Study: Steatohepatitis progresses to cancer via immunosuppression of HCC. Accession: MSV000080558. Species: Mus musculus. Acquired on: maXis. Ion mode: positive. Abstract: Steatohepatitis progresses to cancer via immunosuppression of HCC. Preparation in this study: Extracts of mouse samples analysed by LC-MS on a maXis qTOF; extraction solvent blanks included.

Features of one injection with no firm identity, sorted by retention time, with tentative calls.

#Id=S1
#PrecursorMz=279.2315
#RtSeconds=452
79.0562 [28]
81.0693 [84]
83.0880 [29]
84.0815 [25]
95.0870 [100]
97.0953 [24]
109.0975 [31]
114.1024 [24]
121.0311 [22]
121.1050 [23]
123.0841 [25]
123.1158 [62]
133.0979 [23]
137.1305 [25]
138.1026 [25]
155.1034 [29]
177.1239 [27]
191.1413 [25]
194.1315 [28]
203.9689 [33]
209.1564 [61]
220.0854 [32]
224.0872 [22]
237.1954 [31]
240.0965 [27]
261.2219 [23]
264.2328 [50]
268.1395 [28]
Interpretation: Losses from the precursor: H2O to 261.2219. Small ions: 81.0693 C6H9+. Formula: undetermined. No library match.

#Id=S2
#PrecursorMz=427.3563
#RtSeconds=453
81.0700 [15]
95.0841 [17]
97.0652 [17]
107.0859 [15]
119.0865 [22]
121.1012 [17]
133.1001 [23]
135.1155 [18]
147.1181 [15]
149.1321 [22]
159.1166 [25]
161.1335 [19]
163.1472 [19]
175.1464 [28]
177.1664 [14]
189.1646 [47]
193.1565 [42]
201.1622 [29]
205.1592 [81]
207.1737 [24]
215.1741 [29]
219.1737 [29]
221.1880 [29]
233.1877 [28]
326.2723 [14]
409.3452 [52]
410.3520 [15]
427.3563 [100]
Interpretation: Losses from the precursor: H2O to 409.3452. The ion is C29H47O2+. This scan alone may not settle the call.
Possible structures (probability): C=C(C)C1CCC2(C)C1CCC1(C)C2CCC2C3(C)CCC(O)C(=C)C3C(O)CC21C as [M+H]+ (0.12); CC1CCC2CCC3(C)C(=CCC4C5(C)CC(O)C(O)C(C)(C)C5CCC43C)C2C1(C)O as [M+H-H2O]+ (0.11); (3beta,23E)-3-Hydroxy-27-norcycloart-23-en-25-one, CC(=O)C=CCC(C)C1CCC2(C)C3CCC4C(C)(C)C(O)CCC45CC35CCC12C as [M+H]+ (0.04); none of these (0.73)

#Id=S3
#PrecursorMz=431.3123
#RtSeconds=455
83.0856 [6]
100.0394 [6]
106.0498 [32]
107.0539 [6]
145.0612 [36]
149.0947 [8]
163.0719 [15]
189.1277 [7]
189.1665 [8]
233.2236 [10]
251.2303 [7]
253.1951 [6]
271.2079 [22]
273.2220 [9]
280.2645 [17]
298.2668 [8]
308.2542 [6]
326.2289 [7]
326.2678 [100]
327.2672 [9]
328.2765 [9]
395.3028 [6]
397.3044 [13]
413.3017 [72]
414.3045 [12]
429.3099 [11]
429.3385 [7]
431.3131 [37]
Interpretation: Losses from the precursor: H2O to 413.3017. Ion formula probably C22H43N2O6+.

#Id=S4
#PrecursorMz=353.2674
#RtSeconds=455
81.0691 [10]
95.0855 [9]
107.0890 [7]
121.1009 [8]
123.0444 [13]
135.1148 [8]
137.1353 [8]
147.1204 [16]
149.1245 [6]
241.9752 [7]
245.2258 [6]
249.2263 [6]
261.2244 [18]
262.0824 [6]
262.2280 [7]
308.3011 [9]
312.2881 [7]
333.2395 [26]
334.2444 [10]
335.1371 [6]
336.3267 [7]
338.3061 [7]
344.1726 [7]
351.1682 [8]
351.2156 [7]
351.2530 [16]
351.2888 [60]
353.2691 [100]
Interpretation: The ion is C21H37O4+. This scan alone may not settle the call.

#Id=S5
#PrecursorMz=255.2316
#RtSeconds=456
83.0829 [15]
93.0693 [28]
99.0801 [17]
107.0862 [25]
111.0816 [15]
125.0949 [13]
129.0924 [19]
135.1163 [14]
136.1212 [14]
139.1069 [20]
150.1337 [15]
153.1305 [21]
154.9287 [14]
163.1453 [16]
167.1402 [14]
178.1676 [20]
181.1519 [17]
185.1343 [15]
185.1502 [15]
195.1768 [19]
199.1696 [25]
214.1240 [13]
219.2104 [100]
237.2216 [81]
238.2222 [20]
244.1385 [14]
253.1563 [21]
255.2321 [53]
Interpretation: Losses from the precursor: H2O to 237.2216, 2 H2O to 219.2104, C4H8 to 199.1696. The ion is C16H31O2+.

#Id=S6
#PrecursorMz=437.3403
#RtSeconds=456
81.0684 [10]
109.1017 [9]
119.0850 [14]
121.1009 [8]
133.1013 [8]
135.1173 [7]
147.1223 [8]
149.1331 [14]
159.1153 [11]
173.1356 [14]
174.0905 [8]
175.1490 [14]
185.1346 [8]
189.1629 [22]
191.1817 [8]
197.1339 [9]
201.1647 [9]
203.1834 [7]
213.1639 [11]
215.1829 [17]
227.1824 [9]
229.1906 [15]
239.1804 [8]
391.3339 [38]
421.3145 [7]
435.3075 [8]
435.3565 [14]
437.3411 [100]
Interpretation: Losses from the precursor: CH2O2 to 391.3339. The ion is C30H45O2+. This scan alone may not settle the call.

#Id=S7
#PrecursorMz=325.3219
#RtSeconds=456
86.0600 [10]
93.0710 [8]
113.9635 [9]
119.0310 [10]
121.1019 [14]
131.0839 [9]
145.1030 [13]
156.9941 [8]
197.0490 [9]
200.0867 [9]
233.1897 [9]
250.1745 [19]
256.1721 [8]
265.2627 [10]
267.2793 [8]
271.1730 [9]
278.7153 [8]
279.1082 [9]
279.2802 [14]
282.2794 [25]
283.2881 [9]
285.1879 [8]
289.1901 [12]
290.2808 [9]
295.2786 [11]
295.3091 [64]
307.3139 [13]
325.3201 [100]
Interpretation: Losses from the precursor: C2H6O to 279.2802. Ion formula probably C20H41N2O+. This scan alone may not settle the call.

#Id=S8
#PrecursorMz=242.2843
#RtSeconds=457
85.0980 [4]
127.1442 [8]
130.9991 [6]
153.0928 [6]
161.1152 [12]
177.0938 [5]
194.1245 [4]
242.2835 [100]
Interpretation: The ion is C16H36N+.

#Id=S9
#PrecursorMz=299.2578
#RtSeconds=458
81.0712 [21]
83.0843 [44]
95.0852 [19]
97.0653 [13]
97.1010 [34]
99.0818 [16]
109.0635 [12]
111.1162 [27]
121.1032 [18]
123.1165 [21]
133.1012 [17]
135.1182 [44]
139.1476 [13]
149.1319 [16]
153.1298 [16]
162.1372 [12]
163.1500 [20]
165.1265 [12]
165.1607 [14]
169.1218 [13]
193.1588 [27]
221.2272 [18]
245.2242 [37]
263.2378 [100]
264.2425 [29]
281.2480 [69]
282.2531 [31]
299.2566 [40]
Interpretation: Losses from the precursor: H2O to 281.2480. The ion is C18H35O3+. This scan alone may not settle the call.

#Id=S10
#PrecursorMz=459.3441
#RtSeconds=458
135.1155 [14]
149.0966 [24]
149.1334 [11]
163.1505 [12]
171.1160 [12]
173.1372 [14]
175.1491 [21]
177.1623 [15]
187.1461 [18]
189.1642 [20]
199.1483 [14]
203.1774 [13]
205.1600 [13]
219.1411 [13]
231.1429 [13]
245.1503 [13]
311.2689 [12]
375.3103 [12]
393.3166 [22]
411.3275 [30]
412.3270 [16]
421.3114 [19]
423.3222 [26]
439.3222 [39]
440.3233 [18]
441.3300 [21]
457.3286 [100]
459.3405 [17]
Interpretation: Losses from the precursor: 2 H2O to 423.3222. Ion formula probably C27H48NaO4+.

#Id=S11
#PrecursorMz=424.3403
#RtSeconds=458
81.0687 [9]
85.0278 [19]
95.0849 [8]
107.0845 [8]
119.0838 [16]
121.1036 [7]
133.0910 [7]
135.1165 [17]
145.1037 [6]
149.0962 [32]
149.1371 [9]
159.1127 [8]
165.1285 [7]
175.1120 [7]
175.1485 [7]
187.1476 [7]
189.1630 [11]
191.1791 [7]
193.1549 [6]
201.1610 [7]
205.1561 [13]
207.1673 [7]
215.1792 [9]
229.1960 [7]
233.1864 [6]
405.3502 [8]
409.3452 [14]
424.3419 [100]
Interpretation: The ion is C25H46NO4+. This scan alone may not settle the call.

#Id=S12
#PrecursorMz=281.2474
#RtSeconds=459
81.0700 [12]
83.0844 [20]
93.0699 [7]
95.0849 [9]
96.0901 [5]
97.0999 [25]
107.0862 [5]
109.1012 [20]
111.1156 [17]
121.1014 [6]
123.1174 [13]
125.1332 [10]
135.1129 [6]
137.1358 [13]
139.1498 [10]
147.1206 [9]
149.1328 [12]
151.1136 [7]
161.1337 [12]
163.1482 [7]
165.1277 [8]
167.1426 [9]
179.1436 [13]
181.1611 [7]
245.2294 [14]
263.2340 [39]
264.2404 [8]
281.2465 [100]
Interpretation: The ion is C18H33O2+. This scan alone may not settle the call.

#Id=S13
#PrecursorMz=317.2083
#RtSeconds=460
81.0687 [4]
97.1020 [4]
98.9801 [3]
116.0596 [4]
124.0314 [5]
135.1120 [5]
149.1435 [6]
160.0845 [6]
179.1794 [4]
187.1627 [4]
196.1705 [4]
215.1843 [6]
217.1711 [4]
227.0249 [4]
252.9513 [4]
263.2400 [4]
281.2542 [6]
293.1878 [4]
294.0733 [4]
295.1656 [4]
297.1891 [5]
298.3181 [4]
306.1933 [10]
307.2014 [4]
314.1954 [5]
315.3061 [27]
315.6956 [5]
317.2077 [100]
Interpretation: The ion is C18H30NaO3+. Another ion of the same compound would help confirm this.

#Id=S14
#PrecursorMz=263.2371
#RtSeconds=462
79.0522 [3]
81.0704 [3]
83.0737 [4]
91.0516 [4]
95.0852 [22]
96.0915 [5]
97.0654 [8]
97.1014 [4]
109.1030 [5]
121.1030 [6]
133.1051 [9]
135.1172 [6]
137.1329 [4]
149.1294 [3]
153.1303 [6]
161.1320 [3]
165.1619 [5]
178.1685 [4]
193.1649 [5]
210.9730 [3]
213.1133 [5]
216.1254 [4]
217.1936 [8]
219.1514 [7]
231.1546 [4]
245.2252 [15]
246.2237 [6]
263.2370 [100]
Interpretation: The ion is C18H31O+.

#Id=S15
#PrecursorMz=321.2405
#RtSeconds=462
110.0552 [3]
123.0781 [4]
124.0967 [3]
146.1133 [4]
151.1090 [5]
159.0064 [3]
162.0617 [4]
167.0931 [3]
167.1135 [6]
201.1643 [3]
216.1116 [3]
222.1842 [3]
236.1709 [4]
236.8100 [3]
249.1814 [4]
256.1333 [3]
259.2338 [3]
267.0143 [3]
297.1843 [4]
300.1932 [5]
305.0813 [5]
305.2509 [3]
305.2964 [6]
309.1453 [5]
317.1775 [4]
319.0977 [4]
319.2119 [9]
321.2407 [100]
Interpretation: Ion formula probably C20H33O3+. This scan alone may not settle the call.
